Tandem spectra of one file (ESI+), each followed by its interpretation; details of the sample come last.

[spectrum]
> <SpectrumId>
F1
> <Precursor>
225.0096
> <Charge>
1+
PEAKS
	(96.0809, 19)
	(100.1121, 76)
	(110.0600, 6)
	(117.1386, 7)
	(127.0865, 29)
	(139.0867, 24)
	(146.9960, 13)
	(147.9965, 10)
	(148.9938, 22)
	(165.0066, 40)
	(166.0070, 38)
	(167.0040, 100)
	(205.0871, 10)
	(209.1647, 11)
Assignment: Tentative composition C7H10KN2O2S+. This spectrum alone may not be enough to confirm it. Some main peaks are unassigned, so the spectrum may be mixed. RT 2.0 min.

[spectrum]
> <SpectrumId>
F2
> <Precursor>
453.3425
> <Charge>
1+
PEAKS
	(205.0896, 10) [C15H11N+•]
	(209.1647, 83) [C12H21N2O+]
	(210.1488, 31) [C12H20NO2+]
	(210.1680, 44)
	(211.1521, 14)
	(226.1913, 55) [C12H24N3O+]
	(227.1946, 36)
	(228.1594, 9) [C12H22NO3+]
	(229.1627, 6)
	(284.0692, 6)
	(322.2484, 16) [C18H32N3O2+]
	(323.2520, 26)
	(335.2432, 6) [C18H31N4O2+]
	(336.2278, 81) [C18H30N3O3+]
	(337.2313, 100)
	(417.3218, 12) [C24H41N4O2+]
	(418.3253, 50)
	(453.3430, 15) [C24H45N4O4+ precursor]
Assignment: Tentative composition C24H45N4O4+. This scan alone may not settle the call. Estimated probability 0.87. RT 2.1 min.

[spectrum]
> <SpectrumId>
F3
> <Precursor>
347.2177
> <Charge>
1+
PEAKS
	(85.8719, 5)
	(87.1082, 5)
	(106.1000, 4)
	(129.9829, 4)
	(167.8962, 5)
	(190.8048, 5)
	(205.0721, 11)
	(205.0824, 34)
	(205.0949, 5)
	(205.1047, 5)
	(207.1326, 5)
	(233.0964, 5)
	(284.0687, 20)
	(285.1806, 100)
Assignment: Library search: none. Tentative formulas, best first: C16H31N2O6+ (39% of fragment height). RT 4.1 min.

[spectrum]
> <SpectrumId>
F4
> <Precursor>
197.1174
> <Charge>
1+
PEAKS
	(107.0856, 17) [C8H11+]
	(133.1012, 25) [C10H13+]
	(135.1169, 100) [C10H15+]
	(151.1114, 6) [C10H15O+]
	(161.0961, 66) [C11H13O+]
	(182.2125, 4)
Assignment: Likely Loliolide, CC1(C)CC(O)CC2(C)OC(=O)C=C12 (C11H16O3, [M+H]+). Estimated probability 0.78. RT 4.6 min.
Ranked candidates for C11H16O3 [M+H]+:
  Loliolide, CC1(C)CC(O)CC2(C)OC(=O)C=C12, p=78%
  8-hydroxy-5,5-dimethyl-4-oxatricyclo[5.2.1.02,6]decan-3-one, CC1(C)OC(=O)C2C3CC(O)C(C3)C21, p=3%
  none of these, p=19%

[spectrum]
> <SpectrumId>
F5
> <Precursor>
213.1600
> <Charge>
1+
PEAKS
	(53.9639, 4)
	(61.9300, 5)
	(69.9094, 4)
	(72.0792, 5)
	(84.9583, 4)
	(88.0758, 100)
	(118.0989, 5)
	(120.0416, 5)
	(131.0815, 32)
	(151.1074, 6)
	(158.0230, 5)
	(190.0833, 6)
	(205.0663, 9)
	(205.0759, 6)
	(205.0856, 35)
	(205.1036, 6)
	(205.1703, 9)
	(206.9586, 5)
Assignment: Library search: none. No formula scored well. Fragments with one fitting formula: 131.0815 C5H11N2O2+, 88.0758 C4H10NO+. RT 5.1 min.

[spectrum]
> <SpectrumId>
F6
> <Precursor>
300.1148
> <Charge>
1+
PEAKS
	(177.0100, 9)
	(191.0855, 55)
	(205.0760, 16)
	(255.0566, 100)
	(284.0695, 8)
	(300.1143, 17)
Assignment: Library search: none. Tentative formulas, best first: C18H19ClNO+ (51% of fragment height). The first would be C18H18ClNO as [M+H]+. If C18H19ClNO+: peaks explained: 255.0566 C16H12ClO+, 191.0855 C15H11+, 177.0100 C10H6ClO+. Precursor loses C2H7N to 255.0566. RT 5.3 min.

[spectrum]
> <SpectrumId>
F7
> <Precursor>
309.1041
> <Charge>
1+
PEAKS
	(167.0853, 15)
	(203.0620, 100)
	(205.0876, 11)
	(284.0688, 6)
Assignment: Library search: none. Tentative formulas, best first: C19H18O2P+ (38% of fragment height). RT 8.0 min.

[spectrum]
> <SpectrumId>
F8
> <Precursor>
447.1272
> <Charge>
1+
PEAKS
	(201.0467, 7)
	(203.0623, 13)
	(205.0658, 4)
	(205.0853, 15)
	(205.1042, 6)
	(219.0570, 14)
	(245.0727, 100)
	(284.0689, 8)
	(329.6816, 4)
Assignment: Tentative composition C26H25O3P2+. RT 8.3 min.

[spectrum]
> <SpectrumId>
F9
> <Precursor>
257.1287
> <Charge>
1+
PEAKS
	(82.9252, 6)
	(88.8867, 5)
	(96.9837, 6)
	(101.1164, 6)
	(148.9638, 6)
	(154.9604, 6)
	(173.1612, 5)
	(174.0426, 5)
	(183.1020, 6)
	(184.8243, 6)
	(205.0706, 44)
	(205.1564, 8)
	(212.1069, 16) [C14H14NO+]
	(214.0115, 6)
	(228.0892, 15) [C13H12N2O2+•]
	(229.0973, 54) [C13H13N2O2+]
	(229.1338, 100) [C14H17N2O+]
	(257.1288, 14) [C15H17N2O2+ precursor]
Assignment: Tentative composition C15H17N2O2+. This scan alone may not settle the call. Estimated probability 0.80. RT 12.4 min.

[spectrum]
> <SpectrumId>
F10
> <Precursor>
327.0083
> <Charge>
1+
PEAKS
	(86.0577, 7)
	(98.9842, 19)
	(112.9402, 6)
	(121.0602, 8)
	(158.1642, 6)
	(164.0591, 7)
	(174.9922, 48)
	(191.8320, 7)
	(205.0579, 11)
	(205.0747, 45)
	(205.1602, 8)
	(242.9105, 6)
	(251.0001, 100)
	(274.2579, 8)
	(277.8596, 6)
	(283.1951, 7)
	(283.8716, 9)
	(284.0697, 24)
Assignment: Tentative composition C9H19Cl3O4P+. Estimated probability 0.64. RT 12.5 min.
Ranked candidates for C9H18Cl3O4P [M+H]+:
  Tris(1-chloro-2-propyl)phosphate, CC(CCl)OP(=O)(OC(C)CCl)OC(C)CCl, p=27%
  none of these, p=73%

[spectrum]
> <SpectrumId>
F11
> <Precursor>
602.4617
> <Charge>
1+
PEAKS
	(205.0841, 7)
	(205.0939, 35)
	(205.1042, 8)
	(218.1131, 5)
	(236.1492, 32) [C10H22NO5+]
	(258.1188, 5) [C8H20NO8+]
	(284.0696, 21)
	(284.1426, 5)
	(329.6902, 6)
	(374.2540, 37) [C19H36NO6+]
	(392.2637, 21) [C19H38NO7+]
	(428.3370, 100) [C24H46NO5+]
	(446.3479, 100) [C24H48NO6+]
	(472.4376, 8)
	(546.8541, 6)
	(561.0828, 5)
	(573.6283, 6)
	(602.4597, 8) [C33H64NO8+ precursor]
Assignment: Tentative composition C33H64NO8+. RT 23.1 min.

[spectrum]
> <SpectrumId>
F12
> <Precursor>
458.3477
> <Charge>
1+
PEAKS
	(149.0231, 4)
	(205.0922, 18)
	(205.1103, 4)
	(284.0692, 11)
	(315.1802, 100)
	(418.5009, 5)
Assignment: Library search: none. Tentative formulas, best first: C25H48NO6+ (30% of fragment height). RT 23.3 min.

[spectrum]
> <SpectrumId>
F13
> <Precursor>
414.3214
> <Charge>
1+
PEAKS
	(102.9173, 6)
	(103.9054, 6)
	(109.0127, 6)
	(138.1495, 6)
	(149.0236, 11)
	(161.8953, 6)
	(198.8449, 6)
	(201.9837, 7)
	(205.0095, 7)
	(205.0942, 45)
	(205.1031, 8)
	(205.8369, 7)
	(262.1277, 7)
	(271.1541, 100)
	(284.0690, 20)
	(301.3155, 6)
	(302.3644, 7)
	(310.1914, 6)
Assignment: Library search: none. Tentative formulas, best first: C23H44NO5+ (34% of fragment height). RT 23.4 min.

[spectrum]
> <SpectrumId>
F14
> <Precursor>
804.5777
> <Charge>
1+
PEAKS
	(258.7271, 5)
	(279.1596, 5) [C16H23O4+]
	(284.0695, 14)
	(284.3391, 5)
	(329.6731, 7)
	(475.3112, 4)
	(502.3529, 100) [C30H48NO5+]
	(520.3635, 81) [C30H50NO6+]
	(537.5701, 4)
	(552.9756, 4)
	(612.4680, 4)
	(646.1601, 8)
	(692.2991, 4)
	(727.6450, 6)
	(740.5129, 4)
	(804.5767, 13) [C50H78NO7+ precursor]
Assignment: Ion C50H78NO7+, likely [M+H]+ of C50H77NO7; structure open. This scan alone may not settle the call. Estimated probability 0.89. RT 23.8 min.

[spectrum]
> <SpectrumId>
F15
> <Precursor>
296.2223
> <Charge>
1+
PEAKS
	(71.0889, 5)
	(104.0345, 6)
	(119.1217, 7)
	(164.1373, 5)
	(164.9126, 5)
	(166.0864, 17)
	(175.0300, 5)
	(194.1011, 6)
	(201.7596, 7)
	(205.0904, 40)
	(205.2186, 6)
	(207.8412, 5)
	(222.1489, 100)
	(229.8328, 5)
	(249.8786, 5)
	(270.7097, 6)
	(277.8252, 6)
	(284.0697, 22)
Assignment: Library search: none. No formula scored well. Fragments with one fitting formula: 166.0864 C9H12NO2+, 104.0345 C3H6NO3+. RT 24.2 min.

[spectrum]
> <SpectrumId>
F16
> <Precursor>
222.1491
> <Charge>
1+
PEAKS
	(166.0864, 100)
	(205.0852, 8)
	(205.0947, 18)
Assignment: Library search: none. Tentative formulas, best first: C13H20NO2+ (34% of fragment height). Precursor loses C4H8 to 166.0864. Fragments with one fitting formula: 166.0864 C9H12NO2+. RT 24.3 min.

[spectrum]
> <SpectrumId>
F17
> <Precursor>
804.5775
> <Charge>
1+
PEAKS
	(236.1496, 5) [C10H22NO5+]
	(274.2601, 5)
	(284.0699, 12)
	(302.3694, 5)
	(335.0432, 5)
	(448.7280, 5)
	(472.4568, 7)
	(489.7413, 5)
	(502.3527, 100) [C30H48NO5+]
	(520.3635, 87) [C30H50NO6+]
	(576.2787, 5)
	(616.0038, 4)
	(620.5520, 4)
	(711.4251, 4)
	(728.4719, 4)
	(740.8361, 5)
	(804.5751, 18) [C50H78NO7+ precursor]
Assignment: Ion C50H78NO7+, likely [M+H]+ of C50H77NO7; structure open. Estimated probability 0.91. RT 24.3 min.

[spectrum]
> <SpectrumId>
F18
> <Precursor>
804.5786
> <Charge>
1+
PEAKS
	(232.2311, 5)
	(237.8593, 6)
	(241.1582, 5) [C17H21O+]
	(258.7190, 6)
	(259.0824, 6)
	(274.2628, 6)
	(284.0703, 18)
	(373.3040, 7)
	(377.2999, 6)
	(472.4604, 6)
	(502.3528, 100) [C30H48NO5+]
	(520.3630, 88) [C30H50NO6+]
	(616.5217, 6)
	(617.9064, 6)
	(646.2188, 9)
	(726.9818, 8)
	(728.1516, 6)
	(804.5747, 15) [C50H78NO7+ precursor]
Assignment: Ion C50H78NO7+, likely [M+H]+ of C50H77NO7; structure open. Estimated probability 0.88. RT 24.9 min.

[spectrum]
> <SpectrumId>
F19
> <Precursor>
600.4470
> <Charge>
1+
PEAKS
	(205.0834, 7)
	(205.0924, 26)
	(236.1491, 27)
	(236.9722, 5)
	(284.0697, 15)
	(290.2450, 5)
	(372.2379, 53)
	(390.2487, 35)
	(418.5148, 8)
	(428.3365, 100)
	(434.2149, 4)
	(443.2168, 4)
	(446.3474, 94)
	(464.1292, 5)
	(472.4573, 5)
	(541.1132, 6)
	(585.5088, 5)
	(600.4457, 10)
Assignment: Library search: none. Tentative formulas, best first: C33H62NO8+ (53% of fragment height). RT 25.8 min.

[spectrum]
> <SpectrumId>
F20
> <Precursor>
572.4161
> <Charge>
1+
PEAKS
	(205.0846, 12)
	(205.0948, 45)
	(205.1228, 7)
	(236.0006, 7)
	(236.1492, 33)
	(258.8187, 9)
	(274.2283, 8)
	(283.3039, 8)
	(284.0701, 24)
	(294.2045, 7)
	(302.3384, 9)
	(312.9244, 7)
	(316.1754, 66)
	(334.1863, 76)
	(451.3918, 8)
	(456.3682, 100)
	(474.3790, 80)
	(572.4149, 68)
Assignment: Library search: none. Tentative formulas, best first: C31H58NO8+ (68% of fragment height). RT 26.0 min.

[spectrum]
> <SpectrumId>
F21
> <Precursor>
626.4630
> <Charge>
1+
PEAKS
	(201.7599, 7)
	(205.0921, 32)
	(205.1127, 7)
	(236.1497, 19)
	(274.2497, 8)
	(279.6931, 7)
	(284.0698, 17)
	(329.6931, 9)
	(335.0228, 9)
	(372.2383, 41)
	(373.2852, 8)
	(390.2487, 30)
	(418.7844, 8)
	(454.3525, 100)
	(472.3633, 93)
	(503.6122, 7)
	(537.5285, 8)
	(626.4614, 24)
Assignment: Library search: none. Tentative formulas, best first: C35H64NO8+ (53% of fragment height). RT 26.7 min.

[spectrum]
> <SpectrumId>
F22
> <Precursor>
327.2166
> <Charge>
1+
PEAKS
	(133.0646, 9) [C9H9O+]
	(139.0393, 7) [C7H7O3+]
	(151.0752, 9) [C9H11O2+]
	(153.0909, 6) [C9H13O2+]
	(169.0857, 19) [C9H13O3+]
	(197.0807, 61) [C10H13O4+]
	(201.7621, 5)
	(205.0059, 6)
	(205.0912, 32)
	(205.1769, 7)
	(225.1483, 14) [C13H21O3+]
	(251.0003, 10)
	(253.1433, 100) [C14H21O4+]
	(271.1538, 56) [C14H23O5+]
	(274.2652, 7)
	(284.0688, 16)
	(302.3759, 5)
	(323.0671, 5)
Assignment: Tentative composition C18H31O5+. Estimated probability 0.56. RT 27.6 min.

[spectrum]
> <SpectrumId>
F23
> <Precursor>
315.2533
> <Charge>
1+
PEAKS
	(84.0461, 5)
	(103.0482, 5)
	(103.9672, 5)
	(156.8968, 5)
	(161.8300, 6)
	(185.1175, 48) [C10H17O3+]
	(201.7627, 11)
	(203.1284, 23) [C10H19O4+]
	(205.0171, 8)
	(205.0942, 5)
	(205.1024, 36)
	(205.1877, 7)
	(230.2376, 5)
	(241.8811, 6)
	(259.1904, 100) [C14H27O4+]
	(280.9432, 6)
	(284.0697, 24)
	(302.3531, 5)
Assignment: [M+H]+ of C18H34O4; a weak lead is Dibutyl sebacate, CCCCOC(=O)CCCCCCCCC(=O)OCCCC or something close to it. Likely class: Fatty Acyls. This scan alone may not settle the call. Estimated probability 0.58. RT 30.4 min.
Ranked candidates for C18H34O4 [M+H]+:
  Dibutyl sebacate, CCCCOC(=O)CCCCCCCCC(=O)OCCCC, p=37%
  bis(2-methylpropyl) decanedioate, CC(C)COC(=O)CCCCCCCCC(=O)OCC(C)C, p=5%
  none of these, p=58%

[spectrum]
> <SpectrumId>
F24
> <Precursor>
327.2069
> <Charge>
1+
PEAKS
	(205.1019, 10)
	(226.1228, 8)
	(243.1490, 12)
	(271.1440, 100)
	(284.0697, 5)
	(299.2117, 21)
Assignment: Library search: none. Tentative formulas, best first: C20H27N2O2+ (58% of fragment height). Precursor loses CO to 299.2117, C4H8 to 271.1440. RT 31.3 min.

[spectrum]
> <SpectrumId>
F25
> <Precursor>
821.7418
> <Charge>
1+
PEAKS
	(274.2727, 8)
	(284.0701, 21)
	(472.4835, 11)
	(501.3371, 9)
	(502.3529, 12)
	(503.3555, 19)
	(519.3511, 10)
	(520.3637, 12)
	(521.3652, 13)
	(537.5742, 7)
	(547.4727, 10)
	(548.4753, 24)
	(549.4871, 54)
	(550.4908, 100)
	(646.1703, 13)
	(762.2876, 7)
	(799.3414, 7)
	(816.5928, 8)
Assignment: The ion is C51H98NO6+. What was isolated is the M+1 isotope of that ion. RT 32.9 min.

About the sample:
Organism: Chlorella sorokiniana
Instrument: LTQ Orbitrap
Material: culture
Extract: butanol
Title: Thesis - Chapter 3: Extraction Solvent
Accession: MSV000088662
